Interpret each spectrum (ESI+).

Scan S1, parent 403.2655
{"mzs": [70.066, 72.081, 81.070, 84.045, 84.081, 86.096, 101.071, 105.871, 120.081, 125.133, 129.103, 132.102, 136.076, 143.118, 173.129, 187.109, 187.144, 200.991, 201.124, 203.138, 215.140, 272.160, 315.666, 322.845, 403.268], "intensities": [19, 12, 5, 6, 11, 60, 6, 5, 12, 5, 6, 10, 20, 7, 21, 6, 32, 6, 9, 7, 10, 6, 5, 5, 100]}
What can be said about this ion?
Fragments with one fitting formula: 143.118 C7H15N2O+, 136.076 C8H10NO+, 132.102 C6H14NO2+, 120.081 C8H10N+, 101.071 C4H9N2O+, 86.096 C5H12N+, 84.081 C5H10N+, 84.045 C4H6NO+, 81.070 C6H9+, 72.081 C4H10N+. Possible markers: 136.076 (tyrosine immonium), 120.081 (phenylalanine immonium), 86.096 (leucine or isoleucine immonium). No formula scored well. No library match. Eluted at 156 s.

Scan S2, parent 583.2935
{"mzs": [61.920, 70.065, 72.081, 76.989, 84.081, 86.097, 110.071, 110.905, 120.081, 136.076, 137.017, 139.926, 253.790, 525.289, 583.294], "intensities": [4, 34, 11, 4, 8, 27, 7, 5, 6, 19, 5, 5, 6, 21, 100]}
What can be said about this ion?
Fragments with one fitting formula: 136.076 C8H10NO+, 120.081 C8H10N+, 110.071 C5H8N3+, 86.097 C5H12N+, 84.081 C5H10N+, 72.081 C4H10N+, 70.065 C4H8N+. Possible markers: 136.076 (tyrosine immonium), 120.081 (phenylalanine immonium), 110.071 (histidine immonium). Candidate ion formulas, none certain: C22H43N6O12+ (score 0.10, explains 70%). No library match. Eluted at 166 s.

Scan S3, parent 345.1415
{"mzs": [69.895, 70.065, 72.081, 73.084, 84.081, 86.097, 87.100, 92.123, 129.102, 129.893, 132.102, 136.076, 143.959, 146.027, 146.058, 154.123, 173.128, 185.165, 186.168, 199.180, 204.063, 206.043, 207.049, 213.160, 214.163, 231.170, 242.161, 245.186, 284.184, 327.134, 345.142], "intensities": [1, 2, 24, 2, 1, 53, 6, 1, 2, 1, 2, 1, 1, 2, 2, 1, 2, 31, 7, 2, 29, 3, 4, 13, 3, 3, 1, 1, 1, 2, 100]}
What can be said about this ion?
Fragments with one fitting formula: 86.097 C5H12N+, 72.081 C4H10N+. Possible markers: 86.097 (leucine or isoleucine immonium). Candidate ion formulas, none certain: C14H25N4O2S2+ (score 0.19, explains 79%). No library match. Eluted at 159 s.

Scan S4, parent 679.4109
{"mzs": [70.066, 72.081, 86.097, 87.044, 89.060, 100.126, 128.024, 133.086, 136.076, 177.113, 212.845, 263.787, 340.828, 616.036, 616.932], "intensities": [6, 6, 9, 23, 100, 4, 4, 55, 7, 11, 4, 4, 4, 5, 5], "annotation": ["", "", "", "C4H7O2+", "C4H9O2+ (*CCOCCO)", "", "", "C6H13O3+ (*CCOCCOCCO)", "", "C8H17O4+ (*CCOCCOCCOCCO)", "", "", "", "", ""]}
Identity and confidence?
[M+H]+ of C30H62O16, probably HO-PEG15-OH, OCCOCCOCCOCCOCCOCCOCCOCCOCCOCCOCCOCCOCCOCCOCCO. (p = 0.83). Eluted at 175 s.
Possible structures for C30H62O16 [M+H]+ (probability): 0.83 HO-PEG15-OH, OCCOCCOCCOCCOCCOCCOCCOCCOCCOCCOCCOCCOCCOCCOCCO | 0.17 other

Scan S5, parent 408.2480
{"mzs": [70.065, 72.081, 86.096, 102.055, 110.071, 120.081, 124.868, 128.107, 136.076, 154.123, 249.124, 249.160, 277.119, 277.154, 335.148], "intensities": [7, 14, 71, 4, 5, 34, 4, 6, 100, 4, 15, 48, 6, 16, 4], "annotation": ["C4H8N+", "C4H10N+", "C5H12N+", "C4H8NO2+", "C5H8N3+", "C8H10N+", "", "C7H14NO+", "C8H10NO+", "C9H16NO+", "C13H17N2O3+", "C14H21N2O2+", "C14H17N2O4+", "C15H21N2O3+", ""]}
Which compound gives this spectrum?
[M+H]+ of C21H33N3O5; a weak lead is Tyr-Leu-Ile, CCC(C)C(NC(=O)C(CC(C)C)NC(=O)C(N)Cc1ccc(O)cc1)C(=O)O or something close to it. (p = 0.52). Eluted at 171 s.

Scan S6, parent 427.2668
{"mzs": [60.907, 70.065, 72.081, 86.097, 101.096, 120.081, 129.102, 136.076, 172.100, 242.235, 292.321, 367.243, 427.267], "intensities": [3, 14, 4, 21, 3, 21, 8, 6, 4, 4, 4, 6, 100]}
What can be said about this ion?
Fragments with one fitting formula: 136.076 C8H10NO+, 129.102 C6H13N2O+, 120.081 C8H10N+, 101.096 C6H13O+, 86.097 C5H12N+, 72.081 C4H10N+, 70.065 C4H8N+. Possible markers: 136.076 (tyrosine immonium), 120.081 (phenylalanine immonium), 86.097 (leucine or isoleucine immonium). No formula scored well. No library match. Eluted at 177 s.

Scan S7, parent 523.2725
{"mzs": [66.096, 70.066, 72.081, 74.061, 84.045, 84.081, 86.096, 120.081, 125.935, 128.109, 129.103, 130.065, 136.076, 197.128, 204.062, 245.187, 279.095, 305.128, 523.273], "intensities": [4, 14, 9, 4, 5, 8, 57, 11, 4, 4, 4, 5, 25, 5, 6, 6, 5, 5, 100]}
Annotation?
Fragments with one fitting formula: 136.076 C8H10NO+, 130.065 C9H8N+, 120.081 C8H10N+, 86.096 C5H12N+, 84.081 C5H10N+, 84.045 C4H6NO+, 74.061 C3H8NO+, 72.081 C4H10N+, 70.066 C4H8N+. Possible markers: 136.076 (tyrosine immonium), 120.081 (phenylalanine immonium), 86.096 (leucine or isoleucine immonium). No formula scored well. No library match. Eluted at 175 s.

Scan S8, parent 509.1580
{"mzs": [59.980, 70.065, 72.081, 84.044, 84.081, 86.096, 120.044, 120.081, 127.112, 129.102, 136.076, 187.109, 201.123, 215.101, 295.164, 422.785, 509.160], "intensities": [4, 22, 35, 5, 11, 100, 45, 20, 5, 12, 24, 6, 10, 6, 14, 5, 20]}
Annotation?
Fragments with one fitting formula: 136.076 C8H10NO+, 129.102 C6H13N2O+, 120.081 C8H10N+, 86.096 C5H12N+, 84.081 C5H10N+, 72.081 C4H10N+, 70.065 C4H8N+. Possible markers: 136.076 (tyrosine immonium), 120.081 (phenylalanine immonium), 86.096 (leucine or isoleucine immonium). Candidate ion formulas, none certain: C23H29N2O9S+ (score 0.11, explains 82%). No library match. Eluted at 153 s.

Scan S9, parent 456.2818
{"mzs": [56.050, 70.065, 72.081, 74.060, 84.045, 84.081, 86.097, 87.055, 91.870, 101.071, 102.055, 120.081, 129.102, 132.081, 136.076, 141.102, 155.118, 183.113, 183.149, 196.145, 197.129, 200.140, 214.156, 215.139, 225.123, 228.133, 229.155, 242.150, 307.177, 308.162, 317.826, 325.187, 326.172, 343.199, 420.260, 438.270], "intensities": [2, 68, 5, 7, 6, 5, 37, 2, 2, 11, 3, 4, 5, 3, 2, 3, 5, 8, 2, 7, 11, 24, 6, 2, 9, 4, 100, 7, 4, 4, 2, 13, 4, 5, 2, 2], "annotation": ["", "C4H8N+", "C4H10N+", "C3H8NO+", "C4H6NO+", "C5H10N+", "C5H12N+", "", "", "C4H9N2O+", "", "C8H10N+", "C6H13N2O+", "", "", "", "C8H15N2O+", "C9H15N2O2+", "", "C10H18N3O+", "C10H17N2O2+", "C9H18N3O2+", "C10H20N3O2+", "", "C11H17N2O3+", "C10H18N3O3+", "C11H21N2O3+", "C11H20N3O3+", "C15H23N4O3+", "", "", "C15H25N4O4+", "", "", "", ""]}
Annotation?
Ion C21H38N5O6+, likely [M+H]+ of C21H37N5O6; structure open. (p = 0.82). Eluted at 164 s.

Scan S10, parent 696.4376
{"mzs": [62.916, 70.065, 72.081, 84.045, 84.081, 86.097, 87.044, 89.060, 107.070, 117.090, 131.070, 133.086, 136.076, 144.172, 177.112, 221.139, 243.247, 298.959, 412.749, 588.119], "intensities": [1, 3, 4, 2, 2, 5, 13, 100, 3, 2, 3, 47, 3, 2, 10, 2, 2, 2, 2, 2], "annotation": ["", "", "", "", "", "", "C4H7O2+", "C4H9O2+ (*CCOCCO)", "", "", "", "C6H13O3+ (*CCOCCOCCO)", "", "", "C8H17O4+ (*CCOCCOCCOCCO)", "", "", "", "", ""]}
Identity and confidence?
[M+NH4]+ of C30H62O16, probably HO-PEG15-OH, OCCOCCOCCOCCOCCOCCOCCOCCOCCOCCOCCOCCOCCOCCOCCO. Likely class: Organooxygen compounds. (p = 0.88). Eluted at 175 s.
Possible structures for C30H62O16 [M+NH4]+ (probability): 0.88 HO-PEG15-OH, OCCOCCOCCOCCOCCOCCOCCOCCOCCOCCOCCOCCOCCOCCOCCO | 0.12 other

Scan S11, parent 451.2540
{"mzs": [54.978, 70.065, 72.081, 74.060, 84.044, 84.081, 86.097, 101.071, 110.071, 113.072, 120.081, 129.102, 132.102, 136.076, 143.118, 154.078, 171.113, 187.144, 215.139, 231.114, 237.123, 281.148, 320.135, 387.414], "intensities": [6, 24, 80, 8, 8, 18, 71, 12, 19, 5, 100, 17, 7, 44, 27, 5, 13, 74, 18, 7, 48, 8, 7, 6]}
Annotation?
Fragments with one fitting formula: 171.113 C8H15N2O2+, 143.118 C7H15N2O+, 136.076 C8H10NO+, 132.102 C6H14NO2+, 129.102 C6H13N2O+, 120.081 C8H10N+, 110.071 C5H8N3+, 101.071 C4H9N2O+, 86.097 C5H12N+, 84.081 C5H10N+, 84.044 C4H6NO+, 74.060 C3H8NO+, 72.081 C4H10N+, 70.065 C4H8N+. Possible markers: 136.076 (tyrosine immonium), 120.081 (phenylalanine immonium), 110.071 (histidine immonium). No formula scored well. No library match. Eluted at 154 s.

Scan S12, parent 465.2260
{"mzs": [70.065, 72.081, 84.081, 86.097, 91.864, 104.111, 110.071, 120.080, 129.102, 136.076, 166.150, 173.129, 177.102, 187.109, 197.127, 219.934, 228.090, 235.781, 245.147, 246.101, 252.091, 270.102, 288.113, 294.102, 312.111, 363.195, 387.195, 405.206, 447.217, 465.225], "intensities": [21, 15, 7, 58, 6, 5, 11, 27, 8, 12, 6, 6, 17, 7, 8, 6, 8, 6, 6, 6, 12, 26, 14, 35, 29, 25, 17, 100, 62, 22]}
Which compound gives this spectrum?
Precursor loses H2O to 447.217, C2H4O2 to 405.206. Fragments with one fitting formula: 173.129 C8H17N2O2+, 136.076 C8H10NO+, 129.102 C6H13N2O+, 120.080 C8H10N+, 110.071 C5H8N3+, 86.097 C5H12N+, 84.081 C5H10N+, 72.081 C4H10N+, 70.065 C4H8N+. Possible markers: 120.080 (phenylalanine immonium), 86.097 (leucine or isoleucine immonium), 70.065 (proline immonium). Candidate ion formulas, none certain: C23H34ClN4O4+ (score 0.10, explains 97%). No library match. Eluted at 171 s.

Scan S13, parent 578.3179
{"mzs": [56.050, 70.065, 72.081, 84.081, 86.097, 89.060, 91.865, 92.084, 110.071, 117.043, 120.081, 129.103, 133.085, 136.076, 159.090, 183.149, 229.155, 229.177, 233.130, 289.029, 334.054, 373.093, 392.216], "intensities": [3, 66, 11, 3, 19, 8, 4, 3, 4, 3, 8, 4, 5, 63, 3, 5, 100, 6, 5, 4, 6, 4, 5], "annotation": ["", "C4H8N+", "C4H10N+", "", "C5H12N+", "", "", "", "C5H8N3+", "", "C8H10N+", "", "", "C8H10NO+", "", "C10H19N2O+", "C11H21N2O3+", "", "", "", "", "", ""]}
Best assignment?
Ion C28H44N5O8+, likely [M+H]+ of C28H43N5O8; structure open. Likely class: Polypeptides. (p = 0.80). Eluted at 162 s.

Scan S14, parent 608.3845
{"mzs": [70.065, 72.081, 84.044, 84.081, 86.097, 87.044, 89.060, 120.081, 129.102, 133.086, 136.075, 172.188, 177.112, 214.160, 229.154, 365.851], "intensities": [48, 10, 8, 11, 24, 9, 100, 12, 17, 53, 15, 6, 17, 6, 8, 7], "annotation": ["", "", "", "", "", "C4H7O2+", "C4H9O2+", "", "", "C6H13O3+", "", "", "C8H17O4+", "C15H20N+", "", ""]}
What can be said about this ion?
Best ion formula, uncertain: C26H58NO14+. (p = 0.78). Eluted at 165 s.

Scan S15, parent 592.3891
{"mzs": [70.065, 72.081, 73.065, 86.097, 87.044, 89.060, 107.070, 117.091, 131.070, 133.086, 175.096, 177.112, 221.138, 283.174, 547.333, 592.392], "intensities": [1, 2, 2, 1, 10, 100, 3, 1, 4, 66, 2, 20, 3, 1, 3, 3], "annotation": ["", "", "", "", "C4H7O2+", "C4H9O2+", "", "", "C6H11O3+", "C6H13O3+", "", "C8H17O4+", "", "", "", "precursor"]}
Annotation?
Ion C26H58NO13+, likely [M+NH4]+ of C26H54O13; structure open. Likely class: Organooxygen compounds. (p = 0.77). Eluted at 164 s.
Possible structures for C26H54O13 [M+NH4]+ (probability): 0.43 CCOCCOCCOCCOCCOCCOCCOCCOCCOCCOCCOCCOCCO | 0.05 OCCOCCOCCOCCOCCOCCCCOCCOCCOCCOCCOCCOCCO | 0.52 other

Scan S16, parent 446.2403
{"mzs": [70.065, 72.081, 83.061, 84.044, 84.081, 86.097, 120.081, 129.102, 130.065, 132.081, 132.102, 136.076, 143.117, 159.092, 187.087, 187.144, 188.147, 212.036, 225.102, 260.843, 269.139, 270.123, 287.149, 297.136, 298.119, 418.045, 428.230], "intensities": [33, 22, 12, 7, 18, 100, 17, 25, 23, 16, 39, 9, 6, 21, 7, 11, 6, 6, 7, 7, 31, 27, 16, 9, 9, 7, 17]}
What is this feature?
Precursor loses H2O to 428.230. Fragments with one fitting formula: 159.092 C10H11N2+, 136.076 C8H10NO+, 132.102 C6H14NO2+, 132.081 C9H10N+, 130.065 C9H8N+, 129.102 C6H13N2O+, 120.081 C8H10N+, 86.097 C5H12N+, 84.081 C5H10N+, 84.044 C4H6NO+, 83.061 C4H7N2+, 72.081 C4H10N+, 70.065 C4H8N+. Possible markers: 159.092 (tryptophan immonium), 130.065 (indole methylene), 120.081 (phenylalanine immonium). Candidate ion formulas, none certain: C22H32N5O5+ (score 0.30, explains 100%). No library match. Eluted at 167 s.

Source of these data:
Source: Homo sapiens
Mass spectrometer: Q Exactive
Treatment: Rox diet
Material: feces
Clinical group: rheumatoid arthritis
Time: 14 days after diet start
Title: Pilot Data - Human Rheumatoid arthritis
MassIVE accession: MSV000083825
